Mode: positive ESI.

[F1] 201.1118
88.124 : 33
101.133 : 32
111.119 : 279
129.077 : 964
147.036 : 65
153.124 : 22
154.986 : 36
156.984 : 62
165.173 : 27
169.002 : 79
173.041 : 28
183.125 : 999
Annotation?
Tentative composition C10H17O4+. A better scan would help confirm this. Much of the strong signal is not assigned to this ion. Eluted at 372 s.

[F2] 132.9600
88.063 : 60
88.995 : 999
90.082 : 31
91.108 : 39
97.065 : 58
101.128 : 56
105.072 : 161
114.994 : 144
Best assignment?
Likely inorganic or metal-containing ion. A better scan would help confirm this. Eluted at 373 s.

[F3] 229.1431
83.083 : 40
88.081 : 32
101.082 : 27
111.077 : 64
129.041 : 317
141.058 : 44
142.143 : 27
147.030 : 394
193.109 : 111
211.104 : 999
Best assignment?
Tentative composition C12H21O4+. A better scan would help confirm this. Much of the strong signal is not assigned to this ion. Eluted at 373 s.

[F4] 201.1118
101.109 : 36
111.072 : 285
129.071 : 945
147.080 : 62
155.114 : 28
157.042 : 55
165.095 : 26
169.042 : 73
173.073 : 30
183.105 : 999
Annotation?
Tentative composition C10H17O4+. A better scan would help confirm this. Eluted at 373 s.

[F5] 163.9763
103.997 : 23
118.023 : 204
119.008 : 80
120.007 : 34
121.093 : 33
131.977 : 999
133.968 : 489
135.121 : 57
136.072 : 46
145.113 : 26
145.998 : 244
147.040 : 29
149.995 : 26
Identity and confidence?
Likely inorganic or metal-containing ion. A better scan would help confirm this. Eluted at 373 s.

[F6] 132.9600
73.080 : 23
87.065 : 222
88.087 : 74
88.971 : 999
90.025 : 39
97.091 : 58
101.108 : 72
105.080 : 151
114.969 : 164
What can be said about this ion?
Likely inorganic or metal-containing ion. A better scan would help confirm this. Eluted at 374 s.

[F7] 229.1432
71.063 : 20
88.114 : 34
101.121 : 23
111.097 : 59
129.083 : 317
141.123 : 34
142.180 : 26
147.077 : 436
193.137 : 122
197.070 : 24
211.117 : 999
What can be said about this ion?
Tentative composition C12H21O4+. A better scan would help confirm this. Much of the strong signal is not assigned to this ion. Eluted at 374 s.

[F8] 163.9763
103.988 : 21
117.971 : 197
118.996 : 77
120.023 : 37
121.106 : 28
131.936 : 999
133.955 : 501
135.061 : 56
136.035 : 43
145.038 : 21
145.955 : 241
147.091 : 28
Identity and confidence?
Likely inorganic or metal-containing ion. A better scan would help confirm this. Eluted at 374 s.

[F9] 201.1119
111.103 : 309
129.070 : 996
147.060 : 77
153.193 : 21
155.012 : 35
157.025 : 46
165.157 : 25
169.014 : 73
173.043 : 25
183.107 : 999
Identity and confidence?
Tentative composition C10H17O4+. A better scan would help confirm this. Eluted at 375 s.

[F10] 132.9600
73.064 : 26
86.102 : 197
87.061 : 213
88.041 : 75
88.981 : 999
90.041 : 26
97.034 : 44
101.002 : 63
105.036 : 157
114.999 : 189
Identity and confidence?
Likely inorganic or metal-containing ion. Eluted at 375 s.

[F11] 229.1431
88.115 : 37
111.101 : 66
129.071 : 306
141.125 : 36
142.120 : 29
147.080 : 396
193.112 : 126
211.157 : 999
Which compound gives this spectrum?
Tentative composition C12H21O4+. A better scan would help confirm this. Much of the strong signal is not assigned to this ion. Eluted at 375 s.

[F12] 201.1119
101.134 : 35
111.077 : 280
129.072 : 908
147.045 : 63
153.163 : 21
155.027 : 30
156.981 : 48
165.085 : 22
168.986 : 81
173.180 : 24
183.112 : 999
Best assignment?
Tentative composition C10H17O4+. A better scan would help confirm this. Much of the strong signal is not assigned to this ion. Eluted at 376 s.

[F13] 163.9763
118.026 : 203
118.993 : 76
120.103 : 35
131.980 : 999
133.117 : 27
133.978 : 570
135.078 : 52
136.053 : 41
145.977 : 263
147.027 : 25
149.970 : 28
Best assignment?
Likely inorganic or metal-containing ion. A better scan would help confirm this. Eluted at 376 s.

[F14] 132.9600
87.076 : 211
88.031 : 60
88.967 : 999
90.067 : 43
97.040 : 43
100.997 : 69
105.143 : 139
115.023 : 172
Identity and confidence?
Likely inorganic or metal-containing ion. A better scan would help confirm this. Eluted at 376 s.

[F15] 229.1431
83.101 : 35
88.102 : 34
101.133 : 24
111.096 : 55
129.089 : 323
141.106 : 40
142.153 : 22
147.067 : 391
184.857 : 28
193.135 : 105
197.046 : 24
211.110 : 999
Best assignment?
Composition C12H21O4+; not identified further. A better scan would help confirm this. Much of the strong signal is not assigned to this ion. Eluted at 376 s.

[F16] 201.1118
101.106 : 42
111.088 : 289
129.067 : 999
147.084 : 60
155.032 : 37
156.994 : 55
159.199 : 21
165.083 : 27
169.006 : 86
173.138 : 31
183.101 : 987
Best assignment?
Tentative composition C10H17O4+. A better scan would help confirm this. Much of the strong signal is not assigned to this ion. Eluted at 377 s.

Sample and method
Sample origin: Homo sapiens
Acquired on: LTQ Orbitrap Velos (Thermo Scientific)
Preparation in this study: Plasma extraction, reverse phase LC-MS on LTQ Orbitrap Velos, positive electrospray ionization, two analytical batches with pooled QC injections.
Sample: material: maternal plasma
Study: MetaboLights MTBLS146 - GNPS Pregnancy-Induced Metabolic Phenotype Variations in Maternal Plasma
